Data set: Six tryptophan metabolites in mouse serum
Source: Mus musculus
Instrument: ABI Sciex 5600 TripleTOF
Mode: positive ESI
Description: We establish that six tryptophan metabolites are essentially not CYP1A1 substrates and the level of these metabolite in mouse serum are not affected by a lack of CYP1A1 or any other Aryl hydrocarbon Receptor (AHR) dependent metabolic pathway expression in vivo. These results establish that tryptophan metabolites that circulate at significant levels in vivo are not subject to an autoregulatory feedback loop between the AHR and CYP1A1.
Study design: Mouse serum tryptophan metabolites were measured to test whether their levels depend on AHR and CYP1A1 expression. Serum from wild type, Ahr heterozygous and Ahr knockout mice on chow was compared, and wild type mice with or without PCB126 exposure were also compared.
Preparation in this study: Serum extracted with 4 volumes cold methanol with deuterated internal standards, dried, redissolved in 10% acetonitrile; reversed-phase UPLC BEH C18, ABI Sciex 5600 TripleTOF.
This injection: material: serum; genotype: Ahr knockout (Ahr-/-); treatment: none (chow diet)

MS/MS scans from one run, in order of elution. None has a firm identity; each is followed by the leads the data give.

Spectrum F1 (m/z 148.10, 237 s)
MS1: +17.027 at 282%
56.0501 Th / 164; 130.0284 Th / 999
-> Likely inorganic or metal-containing ion. This scan alone may not settle the call.

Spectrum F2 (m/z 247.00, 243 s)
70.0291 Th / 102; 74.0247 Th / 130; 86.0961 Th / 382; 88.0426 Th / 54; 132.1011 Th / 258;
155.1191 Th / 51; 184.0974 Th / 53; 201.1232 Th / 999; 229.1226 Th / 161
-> Likely inorganic or metal-containing ion. This scan alone may not settle the call.

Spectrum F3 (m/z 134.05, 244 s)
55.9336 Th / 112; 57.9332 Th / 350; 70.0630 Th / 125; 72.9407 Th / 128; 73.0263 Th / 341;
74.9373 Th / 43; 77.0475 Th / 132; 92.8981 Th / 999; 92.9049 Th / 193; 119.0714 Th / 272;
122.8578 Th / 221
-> Likely inorganic or metal-containing ion.

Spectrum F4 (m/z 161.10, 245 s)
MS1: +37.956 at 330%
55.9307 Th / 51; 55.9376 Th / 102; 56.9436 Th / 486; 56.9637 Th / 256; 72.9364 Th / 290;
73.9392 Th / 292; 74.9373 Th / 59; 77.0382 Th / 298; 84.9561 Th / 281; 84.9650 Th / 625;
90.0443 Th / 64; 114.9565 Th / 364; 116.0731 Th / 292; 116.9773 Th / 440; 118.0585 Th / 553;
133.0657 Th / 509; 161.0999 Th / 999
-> Likely inorganic or metal-containing ion. This scan alone may not settle the call.

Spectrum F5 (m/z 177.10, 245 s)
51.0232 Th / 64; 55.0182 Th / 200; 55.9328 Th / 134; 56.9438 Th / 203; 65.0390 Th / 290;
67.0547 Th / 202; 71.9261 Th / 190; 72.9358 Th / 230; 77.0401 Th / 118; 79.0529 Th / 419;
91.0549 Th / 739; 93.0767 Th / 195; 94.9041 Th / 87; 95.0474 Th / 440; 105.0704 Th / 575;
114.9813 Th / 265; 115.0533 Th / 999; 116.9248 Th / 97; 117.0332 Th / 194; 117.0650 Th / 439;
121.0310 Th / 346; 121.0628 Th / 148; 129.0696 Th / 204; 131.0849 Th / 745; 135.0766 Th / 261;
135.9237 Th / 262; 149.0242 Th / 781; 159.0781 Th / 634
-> Small ions: 117.0332 C8H5O+, 67.0547 C5H7+, 65.0390 C5H5+, 55.0182 C3H3O+, 51.0232 C4H3+.

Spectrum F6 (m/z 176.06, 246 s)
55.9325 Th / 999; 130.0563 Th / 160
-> Likely inorganic or metal-containing ion. This scan alone may not settle the call.

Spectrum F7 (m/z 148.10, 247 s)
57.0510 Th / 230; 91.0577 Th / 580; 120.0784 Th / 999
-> Likely inorganic or metal-containing ion. This scan alone may not settle the call.

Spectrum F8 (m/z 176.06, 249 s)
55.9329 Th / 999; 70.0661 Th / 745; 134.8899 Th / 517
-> Likely inorganic or metal-containing ion. This scan alone may not settle the call.

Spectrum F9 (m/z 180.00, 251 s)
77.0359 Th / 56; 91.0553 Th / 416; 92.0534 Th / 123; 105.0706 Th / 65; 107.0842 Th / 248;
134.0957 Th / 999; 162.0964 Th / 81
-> Likely inorganic or metal-containing ion. This scan alone may not settle the call.

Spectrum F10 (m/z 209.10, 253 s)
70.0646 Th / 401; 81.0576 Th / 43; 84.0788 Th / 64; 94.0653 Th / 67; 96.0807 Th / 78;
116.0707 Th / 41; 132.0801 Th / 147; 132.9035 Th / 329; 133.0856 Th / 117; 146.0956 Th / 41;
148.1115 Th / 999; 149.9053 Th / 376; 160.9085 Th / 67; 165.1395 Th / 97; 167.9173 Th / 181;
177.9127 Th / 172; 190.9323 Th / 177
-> Likely inorganic or metal-containing ion. This scan alone may not settle the call.

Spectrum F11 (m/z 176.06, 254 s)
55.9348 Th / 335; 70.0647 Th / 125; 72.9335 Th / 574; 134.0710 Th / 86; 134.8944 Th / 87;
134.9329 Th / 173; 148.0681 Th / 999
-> Likely inorganic or metal-containing ion. This scan alone may not settle the call.

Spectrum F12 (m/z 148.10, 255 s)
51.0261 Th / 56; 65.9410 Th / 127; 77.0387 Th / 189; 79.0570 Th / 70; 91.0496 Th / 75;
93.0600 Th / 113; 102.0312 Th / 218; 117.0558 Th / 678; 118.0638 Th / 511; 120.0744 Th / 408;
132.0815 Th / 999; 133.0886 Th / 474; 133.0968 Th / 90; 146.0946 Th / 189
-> Likely inorganic or metal-containing ion. This scan alone may not settle the call.

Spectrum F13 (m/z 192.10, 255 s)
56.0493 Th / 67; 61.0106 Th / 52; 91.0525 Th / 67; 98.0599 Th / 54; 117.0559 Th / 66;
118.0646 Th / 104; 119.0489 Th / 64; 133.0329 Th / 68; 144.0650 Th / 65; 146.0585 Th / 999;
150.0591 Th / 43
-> Small ions: 119.0489 C8H7O+, 98.0599 C5H8NO+, 56.0493 C3H6N+. The spectrum may be mixed.

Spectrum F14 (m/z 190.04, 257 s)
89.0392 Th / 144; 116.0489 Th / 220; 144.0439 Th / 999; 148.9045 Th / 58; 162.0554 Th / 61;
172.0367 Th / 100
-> Likely inorganic or metal-containing ion. This scan alone may not settle the call.

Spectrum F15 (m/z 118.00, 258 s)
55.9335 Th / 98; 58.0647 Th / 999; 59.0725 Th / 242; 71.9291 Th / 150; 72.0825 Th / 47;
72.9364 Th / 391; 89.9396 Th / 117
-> Likely inorganic or metal-containing ion.

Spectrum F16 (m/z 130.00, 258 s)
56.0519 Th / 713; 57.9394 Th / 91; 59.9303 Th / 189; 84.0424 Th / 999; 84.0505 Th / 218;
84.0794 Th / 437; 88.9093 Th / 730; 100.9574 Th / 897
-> Likely inorganic or metal-containing ion. This scan alone may not settle the call.

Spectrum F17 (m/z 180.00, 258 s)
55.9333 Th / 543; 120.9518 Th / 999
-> Likely inorganic or metal-containing ion. This scan alone may not settle the call.

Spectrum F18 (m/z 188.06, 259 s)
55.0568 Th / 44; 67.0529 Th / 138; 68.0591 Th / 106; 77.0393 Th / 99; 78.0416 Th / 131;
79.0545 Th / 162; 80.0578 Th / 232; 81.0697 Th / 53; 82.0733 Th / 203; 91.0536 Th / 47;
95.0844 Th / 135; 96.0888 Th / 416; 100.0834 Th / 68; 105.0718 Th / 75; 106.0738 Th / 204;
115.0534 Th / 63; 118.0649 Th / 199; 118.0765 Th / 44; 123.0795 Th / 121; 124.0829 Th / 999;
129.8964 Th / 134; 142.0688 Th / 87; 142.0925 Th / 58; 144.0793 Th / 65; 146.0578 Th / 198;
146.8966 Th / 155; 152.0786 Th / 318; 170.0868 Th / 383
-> Likely inorganic or metal-containing ion. This scan alone may not settle the call.

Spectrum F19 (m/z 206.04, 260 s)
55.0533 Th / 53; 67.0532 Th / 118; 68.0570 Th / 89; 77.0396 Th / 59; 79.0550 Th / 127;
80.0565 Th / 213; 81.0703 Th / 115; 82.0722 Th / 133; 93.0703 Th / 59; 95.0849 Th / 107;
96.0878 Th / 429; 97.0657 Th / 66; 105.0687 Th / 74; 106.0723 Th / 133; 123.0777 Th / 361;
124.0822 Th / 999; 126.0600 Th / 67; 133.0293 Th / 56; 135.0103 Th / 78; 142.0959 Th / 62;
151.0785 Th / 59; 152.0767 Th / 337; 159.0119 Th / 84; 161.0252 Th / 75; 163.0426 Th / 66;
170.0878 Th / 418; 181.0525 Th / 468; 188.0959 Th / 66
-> Likely inorganic or metal-containing ion. This scan alone may not settle the call.
